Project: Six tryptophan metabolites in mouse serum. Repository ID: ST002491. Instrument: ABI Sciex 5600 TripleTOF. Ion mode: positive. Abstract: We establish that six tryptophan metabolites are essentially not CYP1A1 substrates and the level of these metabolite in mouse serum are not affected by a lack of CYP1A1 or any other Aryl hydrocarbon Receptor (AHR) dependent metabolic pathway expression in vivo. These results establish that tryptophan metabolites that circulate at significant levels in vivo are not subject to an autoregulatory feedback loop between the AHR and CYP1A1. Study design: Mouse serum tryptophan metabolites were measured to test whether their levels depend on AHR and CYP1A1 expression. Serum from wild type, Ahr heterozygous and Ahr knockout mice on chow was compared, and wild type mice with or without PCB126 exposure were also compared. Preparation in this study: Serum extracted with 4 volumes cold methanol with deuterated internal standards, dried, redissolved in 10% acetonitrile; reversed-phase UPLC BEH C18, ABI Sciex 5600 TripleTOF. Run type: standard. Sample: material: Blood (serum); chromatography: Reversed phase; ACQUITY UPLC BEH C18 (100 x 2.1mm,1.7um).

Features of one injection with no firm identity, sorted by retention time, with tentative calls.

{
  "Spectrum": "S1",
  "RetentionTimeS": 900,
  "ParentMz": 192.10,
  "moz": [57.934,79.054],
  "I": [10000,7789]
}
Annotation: Likely inorganic or metal-containing ion. A better scan would help confirm this. (p = 0.78)

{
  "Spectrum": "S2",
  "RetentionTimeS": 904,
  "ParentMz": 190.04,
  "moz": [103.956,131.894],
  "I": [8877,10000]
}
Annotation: Likely inorganic or metal-containing ion. A better scan would help confirm this. (p = 0.78)

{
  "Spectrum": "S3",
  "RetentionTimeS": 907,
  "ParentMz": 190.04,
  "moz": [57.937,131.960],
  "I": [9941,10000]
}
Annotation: Likely inorganic or metal-containing ion. A better scan would help confirm this. (p = 0.78)

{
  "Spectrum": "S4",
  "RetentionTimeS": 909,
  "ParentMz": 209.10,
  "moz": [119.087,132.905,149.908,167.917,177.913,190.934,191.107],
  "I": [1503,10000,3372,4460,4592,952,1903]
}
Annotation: Likely inorganic or metal-containing ion. (p = 0.80)

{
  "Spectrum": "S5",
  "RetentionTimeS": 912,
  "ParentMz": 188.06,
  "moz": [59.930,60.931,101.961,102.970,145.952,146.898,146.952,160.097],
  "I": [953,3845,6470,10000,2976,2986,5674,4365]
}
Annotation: Likely inorganic or metal-containing ion. (p = 0.80)

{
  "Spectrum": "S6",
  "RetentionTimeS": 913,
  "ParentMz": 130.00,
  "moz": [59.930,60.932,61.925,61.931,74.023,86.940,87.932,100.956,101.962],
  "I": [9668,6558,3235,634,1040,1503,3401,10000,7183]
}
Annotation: Likely inorganic or metal-containing ion. (p = 0.80)

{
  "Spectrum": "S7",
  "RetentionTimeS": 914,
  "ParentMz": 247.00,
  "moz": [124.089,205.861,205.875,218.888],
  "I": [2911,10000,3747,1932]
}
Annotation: Likely inorganic or metal-containing ion. A better scan would help confirm this. (p = 0.78)

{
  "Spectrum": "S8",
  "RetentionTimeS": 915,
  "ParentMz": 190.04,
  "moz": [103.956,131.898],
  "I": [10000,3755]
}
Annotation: Likely inorganic or metal-containing ion. A better scan would help confirm this. (p = 0.78)
